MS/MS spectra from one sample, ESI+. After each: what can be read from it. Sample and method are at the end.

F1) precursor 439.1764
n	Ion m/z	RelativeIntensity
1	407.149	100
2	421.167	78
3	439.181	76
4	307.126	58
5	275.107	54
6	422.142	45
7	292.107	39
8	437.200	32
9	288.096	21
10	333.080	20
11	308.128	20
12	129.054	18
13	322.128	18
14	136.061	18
No confident formula. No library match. tR 7.3 min.

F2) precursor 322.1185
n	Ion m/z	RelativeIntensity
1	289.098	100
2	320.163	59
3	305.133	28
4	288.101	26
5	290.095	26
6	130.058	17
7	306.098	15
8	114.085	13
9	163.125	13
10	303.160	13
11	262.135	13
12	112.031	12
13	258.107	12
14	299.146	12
Ion formula C16H17N3NaO3+; adduct and structure open. Another ion of the same compound would help confirm this. tR 7.5 min.

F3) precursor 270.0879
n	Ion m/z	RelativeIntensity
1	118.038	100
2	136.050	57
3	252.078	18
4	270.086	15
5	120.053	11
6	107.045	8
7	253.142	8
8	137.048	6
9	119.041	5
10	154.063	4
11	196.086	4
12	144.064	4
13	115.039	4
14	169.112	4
Ranked ion formulas (unconfirmed): C14H12N3O3+, score 0.86. Top candidate: [M+H]+ of C14H11N3O3. If C14H12N3O3+: assigned ions: 196.086 C12H10N3+, 136.050 C6H6N3O+, 118.038 C6H4N3+. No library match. tR 7.4 min.

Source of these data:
Mass spectrometer: micrOTOF-Q II
Preparation in this study: Cultivation in A1 liquid medium, ethyl acetate extraction, LC-MS on micrOTOF-Q II.
This injection: material: bacterial culture extract; run type: medium control; method: micrOTOF-Q II; medium: A1 liquid medium; extract: ethyl acetate
Title: Marine Bacteria from Sao / Brazil
Accession: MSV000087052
